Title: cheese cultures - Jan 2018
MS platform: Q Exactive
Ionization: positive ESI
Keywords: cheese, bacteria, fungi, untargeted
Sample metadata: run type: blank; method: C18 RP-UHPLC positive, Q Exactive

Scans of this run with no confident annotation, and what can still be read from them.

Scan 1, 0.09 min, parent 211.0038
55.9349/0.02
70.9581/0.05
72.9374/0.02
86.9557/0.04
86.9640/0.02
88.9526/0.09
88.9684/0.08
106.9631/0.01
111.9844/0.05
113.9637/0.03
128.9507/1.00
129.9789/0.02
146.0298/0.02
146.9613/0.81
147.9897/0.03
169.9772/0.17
Likely inorganic or metal-containing ion.

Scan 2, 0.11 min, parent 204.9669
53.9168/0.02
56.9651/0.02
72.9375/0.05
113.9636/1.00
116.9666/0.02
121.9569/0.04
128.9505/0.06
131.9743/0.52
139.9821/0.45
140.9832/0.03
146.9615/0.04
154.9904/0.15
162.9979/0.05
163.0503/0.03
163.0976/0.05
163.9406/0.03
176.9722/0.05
Likely inorganic or metal-containing ion.

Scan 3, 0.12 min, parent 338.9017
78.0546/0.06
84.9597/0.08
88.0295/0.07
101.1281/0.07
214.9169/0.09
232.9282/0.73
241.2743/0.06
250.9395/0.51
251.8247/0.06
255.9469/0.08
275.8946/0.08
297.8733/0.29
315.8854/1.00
Likely inorganic or metal-containing ion.

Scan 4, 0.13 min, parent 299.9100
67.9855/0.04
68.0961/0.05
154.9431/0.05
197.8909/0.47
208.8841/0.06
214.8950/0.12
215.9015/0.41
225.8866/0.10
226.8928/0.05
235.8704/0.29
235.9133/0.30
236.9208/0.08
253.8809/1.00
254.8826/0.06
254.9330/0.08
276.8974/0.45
Likely inorganic or metal-containing ion.

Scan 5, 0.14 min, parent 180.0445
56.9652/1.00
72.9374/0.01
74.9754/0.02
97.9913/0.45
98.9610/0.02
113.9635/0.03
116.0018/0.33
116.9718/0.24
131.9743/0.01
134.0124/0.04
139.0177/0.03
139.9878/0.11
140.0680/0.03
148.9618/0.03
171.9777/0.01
Reads as calcium adduct ion (CaC6H10N3O+).

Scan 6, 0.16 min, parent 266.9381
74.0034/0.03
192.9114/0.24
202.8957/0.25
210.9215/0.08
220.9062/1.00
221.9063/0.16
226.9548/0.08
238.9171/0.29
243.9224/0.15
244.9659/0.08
Likely inorganic or metal-containing ion.

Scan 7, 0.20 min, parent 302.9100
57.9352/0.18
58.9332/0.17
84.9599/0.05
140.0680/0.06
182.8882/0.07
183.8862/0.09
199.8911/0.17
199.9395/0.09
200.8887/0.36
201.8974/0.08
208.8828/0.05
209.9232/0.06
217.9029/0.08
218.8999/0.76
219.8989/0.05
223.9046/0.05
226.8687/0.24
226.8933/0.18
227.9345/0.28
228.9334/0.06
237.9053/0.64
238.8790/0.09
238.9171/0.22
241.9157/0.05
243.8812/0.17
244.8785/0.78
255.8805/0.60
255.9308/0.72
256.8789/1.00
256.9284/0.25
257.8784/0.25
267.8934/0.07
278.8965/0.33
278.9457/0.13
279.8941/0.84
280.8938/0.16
Likely inorganic or metal-containing ion.

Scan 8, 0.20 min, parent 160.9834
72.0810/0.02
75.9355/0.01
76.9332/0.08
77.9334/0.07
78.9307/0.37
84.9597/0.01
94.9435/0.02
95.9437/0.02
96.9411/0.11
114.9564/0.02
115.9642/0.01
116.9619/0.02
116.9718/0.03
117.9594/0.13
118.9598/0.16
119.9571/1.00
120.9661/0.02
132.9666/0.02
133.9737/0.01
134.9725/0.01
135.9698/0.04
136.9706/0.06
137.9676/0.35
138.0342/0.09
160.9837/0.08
Likely inorganic or metal-containing ion.

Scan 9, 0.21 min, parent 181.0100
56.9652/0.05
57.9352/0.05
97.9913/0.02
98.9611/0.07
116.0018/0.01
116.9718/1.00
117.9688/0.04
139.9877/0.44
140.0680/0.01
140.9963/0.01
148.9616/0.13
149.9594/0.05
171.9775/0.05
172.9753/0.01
Likely inorganic or metal-containing ion.

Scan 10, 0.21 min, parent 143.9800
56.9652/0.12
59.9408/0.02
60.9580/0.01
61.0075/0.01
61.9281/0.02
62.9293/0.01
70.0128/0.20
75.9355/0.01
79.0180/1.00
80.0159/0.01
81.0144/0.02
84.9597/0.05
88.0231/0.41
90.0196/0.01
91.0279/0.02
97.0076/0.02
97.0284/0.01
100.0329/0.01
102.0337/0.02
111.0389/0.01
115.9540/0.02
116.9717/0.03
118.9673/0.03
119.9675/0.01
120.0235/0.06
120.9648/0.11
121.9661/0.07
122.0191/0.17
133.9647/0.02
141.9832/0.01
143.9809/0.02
Likely inorganic or metal-containing ion.

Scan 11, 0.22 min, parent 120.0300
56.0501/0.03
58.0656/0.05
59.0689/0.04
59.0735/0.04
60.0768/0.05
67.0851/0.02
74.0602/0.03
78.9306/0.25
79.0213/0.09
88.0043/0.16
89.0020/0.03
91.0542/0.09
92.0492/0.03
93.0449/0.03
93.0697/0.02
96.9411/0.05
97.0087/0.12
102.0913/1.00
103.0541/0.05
Precursor loses CH4O to 88.0043.

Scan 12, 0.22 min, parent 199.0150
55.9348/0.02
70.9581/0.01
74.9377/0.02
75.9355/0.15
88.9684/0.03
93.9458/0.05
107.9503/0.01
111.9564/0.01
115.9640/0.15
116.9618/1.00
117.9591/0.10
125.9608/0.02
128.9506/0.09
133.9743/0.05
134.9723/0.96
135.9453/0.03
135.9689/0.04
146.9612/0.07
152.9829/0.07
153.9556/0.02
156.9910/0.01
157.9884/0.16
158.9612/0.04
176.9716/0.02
Likely inorganic or metal-containing ion.

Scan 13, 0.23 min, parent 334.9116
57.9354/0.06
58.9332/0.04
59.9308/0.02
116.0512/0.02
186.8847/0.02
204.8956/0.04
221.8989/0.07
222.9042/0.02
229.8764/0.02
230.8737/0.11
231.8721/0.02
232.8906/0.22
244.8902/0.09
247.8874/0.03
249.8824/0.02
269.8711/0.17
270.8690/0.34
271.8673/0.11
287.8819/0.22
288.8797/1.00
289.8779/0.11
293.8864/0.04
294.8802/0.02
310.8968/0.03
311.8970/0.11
Likely inorganic or metal-containing ion.

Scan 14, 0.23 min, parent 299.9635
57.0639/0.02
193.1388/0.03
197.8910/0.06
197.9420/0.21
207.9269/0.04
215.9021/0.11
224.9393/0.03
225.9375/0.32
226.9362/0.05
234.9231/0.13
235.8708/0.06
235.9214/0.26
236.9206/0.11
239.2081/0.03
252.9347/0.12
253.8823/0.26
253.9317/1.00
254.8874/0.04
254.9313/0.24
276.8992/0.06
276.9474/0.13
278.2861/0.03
Likely inorganic or metal-containing ion.

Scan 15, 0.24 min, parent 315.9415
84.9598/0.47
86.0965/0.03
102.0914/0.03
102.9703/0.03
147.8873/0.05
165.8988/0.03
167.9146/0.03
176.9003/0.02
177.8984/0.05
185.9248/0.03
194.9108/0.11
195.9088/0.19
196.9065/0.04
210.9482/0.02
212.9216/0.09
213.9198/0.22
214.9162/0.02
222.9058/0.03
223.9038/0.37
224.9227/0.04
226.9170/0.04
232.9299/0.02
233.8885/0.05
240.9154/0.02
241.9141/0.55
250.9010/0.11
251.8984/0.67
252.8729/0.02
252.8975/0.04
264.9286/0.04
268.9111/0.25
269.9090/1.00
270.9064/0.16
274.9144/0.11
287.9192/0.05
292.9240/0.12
Likely inorganic or metal-containing ion.

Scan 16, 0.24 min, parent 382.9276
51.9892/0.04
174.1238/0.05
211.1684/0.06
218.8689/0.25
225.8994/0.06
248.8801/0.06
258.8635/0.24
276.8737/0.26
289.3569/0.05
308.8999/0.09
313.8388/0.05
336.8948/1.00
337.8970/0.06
Likely inorganic or metal-containing ion.
